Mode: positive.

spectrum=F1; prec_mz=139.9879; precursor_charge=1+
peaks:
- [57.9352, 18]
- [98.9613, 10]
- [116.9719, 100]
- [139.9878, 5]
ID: Reads as inorganic or metal-containing ion. Retention time: 11.1 min.

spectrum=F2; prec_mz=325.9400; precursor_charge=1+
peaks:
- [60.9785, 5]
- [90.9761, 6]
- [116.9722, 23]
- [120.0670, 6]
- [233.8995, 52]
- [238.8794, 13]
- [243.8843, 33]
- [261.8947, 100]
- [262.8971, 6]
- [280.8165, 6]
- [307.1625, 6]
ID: Reads as inorganic or metal-containing ion. Retention time: 11.4 min.

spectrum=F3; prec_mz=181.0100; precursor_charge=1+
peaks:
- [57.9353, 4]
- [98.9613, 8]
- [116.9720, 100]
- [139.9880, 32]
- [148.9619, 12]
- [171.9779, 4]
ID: Reads as inorganic or metal-containing ion. Retention time: 11.0 min.

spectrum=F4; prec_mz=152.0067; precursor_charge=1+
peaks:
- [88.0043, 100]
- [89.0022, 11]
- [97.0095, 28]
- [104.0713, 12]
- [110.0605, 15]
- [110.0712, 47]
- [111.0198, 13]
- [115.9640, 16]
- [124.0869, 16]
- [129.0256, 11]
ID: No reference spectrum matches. No confident formula. Retention time: 10.7 min.

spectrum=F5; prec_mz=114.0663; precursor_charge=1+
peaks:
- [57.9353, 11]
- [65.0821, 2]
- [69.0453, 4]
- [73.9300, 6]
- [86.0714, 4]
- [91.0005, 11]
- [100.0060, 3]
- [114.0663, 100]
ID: Ion C4H8N3O+, likely [M+H]+ of C4H7N3O; structure open. Retention time: 10.8 min.

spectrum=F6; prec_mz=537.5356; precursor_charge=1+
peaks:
- [67.0944, 6]
- [76.9431, 5]
- [91.0773, 5]
- [281.2940, 26] C18H37N2+
- [282.2777, 100] C18H36NO+
- [282.3037, 6]
- [299.3056, 25] C18H39N2O+
ID: Likely N-[2-(hexadecanoylamino)ethyl]hexadecanamide, CCCCCCCCCCCCCCCC(=O)NCCNC(=O)CCCCCCCCCCCCCCC or a close isomer (C34H68N2O2, [M+H]+). Class: Fatty Acyls. Retention time: 11.0 min.
Candidates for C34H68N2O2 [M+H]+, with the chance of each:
N-[2-(hexadecanoylamino)ethyl]hexadecanamide, CCCCCCCCCCCCCCCC(=O)NCCNC(=O)CCCCCCCCCCCCCCC (72%)
2-hexyl-N-[2-(2-hexyldecanoylamino)ethyl]decanamide, CCCCCCCCC(CCCCCC)C(=O)NCCNC(=O)C(CCCCCC)CCCCCCCC (4%)
other (24%)

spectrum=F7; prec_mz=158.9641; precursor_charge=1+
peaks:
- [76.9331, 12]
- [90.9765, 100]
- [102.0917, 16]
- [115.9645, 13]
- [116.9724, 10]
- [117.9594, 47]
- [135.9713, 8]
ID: Reads as inorganic or metal-containing ion. Retention time: 11.3 min.

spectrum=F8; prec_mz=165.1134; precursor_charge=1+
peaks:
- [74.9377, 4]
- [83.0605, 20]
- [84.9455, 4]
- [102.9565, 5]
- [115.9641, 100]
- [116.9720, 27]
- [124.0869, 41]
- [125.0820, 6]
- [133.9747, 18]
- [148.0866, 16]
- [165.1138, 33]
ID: Ion formula probably C8H13N4+. This scan alone may not settle the call. Some main peaks are unassigned, so the spectrum may be mixed. Retention time: 11.1 min.

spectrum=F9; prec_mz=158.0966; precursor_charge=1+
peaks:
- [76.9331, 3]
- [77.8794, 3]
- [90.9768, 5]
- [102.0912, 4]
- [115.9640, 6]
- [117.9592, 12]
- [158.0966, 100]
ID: Reads as inorganic or metal-containing ion. Retention time: 10.8 min.

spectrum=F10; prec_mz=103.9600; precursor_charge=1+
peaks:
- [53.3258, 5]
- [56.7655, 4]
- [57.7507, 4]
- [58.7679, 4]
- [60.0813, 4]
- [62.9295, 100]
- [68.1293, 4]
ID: Reads as inorganic or metal-containing ion. This scan alone may not settle the call. Retention time: 10.7 min.

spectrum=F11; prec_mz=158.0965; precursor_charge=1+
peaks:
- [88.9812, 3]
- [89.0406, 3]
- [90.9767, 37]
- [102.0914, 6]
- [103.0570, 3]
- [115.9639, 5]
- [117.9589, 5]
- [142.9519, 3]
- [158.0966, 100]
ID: Reads as inorganic or metal-containing ion. This scan alone may not settle the call. Retention time: 11.3 min.

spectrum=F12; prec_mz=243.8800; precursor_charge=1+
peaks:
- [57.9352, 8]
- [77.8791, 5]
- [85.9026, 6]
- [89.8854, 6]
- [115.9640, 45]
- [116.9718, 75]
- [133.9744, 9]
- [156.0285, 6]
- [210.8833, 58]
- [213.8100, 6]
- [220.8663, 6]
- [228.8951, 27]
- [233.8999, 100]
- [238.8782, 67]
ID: Reads as inorganic or metal-containing ion. Retention time: 11.3 min.

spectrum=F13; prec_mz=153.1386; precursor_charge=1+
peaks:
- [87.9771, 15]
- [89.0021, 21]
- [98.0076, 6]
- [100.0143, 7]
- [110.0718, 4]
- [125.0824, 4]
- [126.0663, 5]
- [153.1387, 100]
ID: Ion formula probably C9H17N2+. This scan alone may not settle the call. Retention time: 10.9 min.

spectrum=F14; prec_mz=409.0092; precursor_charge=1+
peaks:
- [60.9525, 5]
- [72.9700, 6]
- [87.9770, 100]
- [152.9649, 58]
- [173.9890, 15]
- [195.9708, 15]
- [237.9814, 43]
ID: Reads as inorganic or metal-containing ion. Retention time: 11.3 min.

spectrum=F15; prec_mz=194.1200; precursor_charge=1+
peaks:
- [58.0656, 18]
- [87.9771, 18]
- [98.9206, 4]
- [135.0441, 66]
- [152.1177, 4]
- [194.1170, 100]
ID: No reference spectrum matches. No confident formula. Retention time: 11.4 min.

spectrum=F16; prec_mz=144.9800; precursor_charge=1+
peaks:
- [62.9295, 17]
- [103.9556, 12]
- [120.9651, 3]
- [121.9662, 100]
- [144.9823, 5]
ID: Reads as inorganic or metal-containing ion. This scan alone may not settle the call. Retention time: 10.7 min.

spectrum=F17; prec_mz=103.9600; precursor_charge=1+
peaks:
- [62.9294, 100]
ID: Reads as inorganic or metal-containing ion. This scan alone may not settle the call. Retention time: 11.4 min.

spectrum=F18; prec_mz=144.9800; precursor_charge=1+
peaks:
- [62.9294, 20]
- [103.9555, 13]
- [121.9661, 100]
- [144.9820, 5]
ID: Reads as inorganic or metal-containing ion. This scan alone may not settle the call. Retention time: 11.2 min.

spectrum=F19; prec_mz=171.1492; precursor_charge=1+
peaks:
- [55.0547, 4]
- [57.0341, 5] C3H5O+
- [64.9940, 5]
- [66.0699, 5]
- [72.0447, 74] C3H6NO+ (C6H13N lost)
- [83.0855, 9] C6H11+ (C3H8N2O lost)
- [87.9770, 8]
- [89.0710, 95] C3H9N2O+ (C6H10 lost)
- [116.9719, 47]
- [139.9879, 6]
- [171.1493, 100] precursor
ID: Tentatively 3-Cyclohexyl-1,1-dimethylurea, CN(C)C(=O)NC1CCCCC1 (C9H18N2O, [M+H]+). Retention time: 11.3 min.
Candidates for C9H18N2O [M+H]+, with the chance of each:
3-Cyclohexyl-1,1-dimethylurea, CN(C)C(=O)NC1CCCCC1 (57%)
other (43%)

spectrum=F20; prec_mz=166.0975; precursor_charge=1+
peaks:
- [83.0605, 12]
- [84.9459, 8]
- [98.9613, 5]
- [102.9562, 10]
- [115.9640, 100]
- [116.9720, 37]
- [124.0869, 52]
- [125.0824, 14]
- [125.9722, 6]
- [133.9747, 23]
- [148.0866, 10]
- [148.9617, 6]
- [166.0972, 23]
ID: Ion formula C8H12N3O+; adduct and structure open. This scan alone may not settle the call. Some main peaks are unassigned, so the spectrum may be mixed. Retention time: 11.1 min.

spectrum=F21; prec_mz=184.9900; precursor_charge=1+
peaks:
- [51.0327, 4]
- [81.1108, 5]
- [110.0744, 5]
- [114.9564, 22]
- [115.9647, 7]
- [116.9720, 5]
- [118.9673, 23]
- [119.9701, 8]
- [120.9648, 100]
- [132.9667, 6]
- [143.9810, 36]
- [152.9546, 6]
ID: Reads as inorganic or metal-containing ion. Retention time: 10.8 min.

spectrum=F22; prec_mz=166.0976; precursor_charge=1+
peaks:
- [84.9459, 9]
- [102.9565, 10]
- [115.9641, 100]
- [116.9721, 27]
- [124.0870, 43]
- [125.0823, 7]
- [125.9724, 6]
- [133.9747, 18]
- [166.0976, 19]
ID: Ion formula C8H12N3O+; adduct and structure open. This scan alone may not settle the call. Some main peaks are unassigned, so the spectrum may be mixed. Retention time: 10.6 min.

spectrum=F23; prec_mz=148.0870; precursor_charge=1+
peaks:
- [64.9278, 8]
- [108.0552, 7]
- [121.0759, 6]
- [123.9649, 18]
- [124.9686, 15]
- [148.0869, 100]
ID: Ion formula probably C8H10N3+. Retention time: 11.0 min.

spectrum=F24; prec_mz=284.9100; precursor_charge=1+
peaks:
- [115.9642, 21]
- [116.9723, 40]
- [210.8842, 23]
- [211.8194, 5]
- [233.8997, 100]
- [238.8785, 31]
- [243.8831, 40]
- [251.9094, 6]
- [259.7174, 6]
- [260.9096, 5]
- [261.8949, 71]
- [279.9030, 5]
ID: Reads as inorganic or metal-containing ion. Retention time: 10.9 min.

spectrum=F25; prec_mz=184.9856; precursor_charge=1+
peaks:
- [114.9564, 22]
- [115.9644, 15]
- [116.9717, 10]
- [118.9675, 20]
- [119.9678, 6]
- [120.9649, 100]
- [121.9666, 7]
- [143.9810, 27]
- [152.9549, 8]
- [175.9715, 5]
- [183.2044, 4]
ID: Reads as inorganic or metal-containing ion. Retention time: 11.3 min.

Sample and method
Acquired on: Q Exactive
This injection: run type: blank
Title: ABX 3D Mouse Plates 22-28
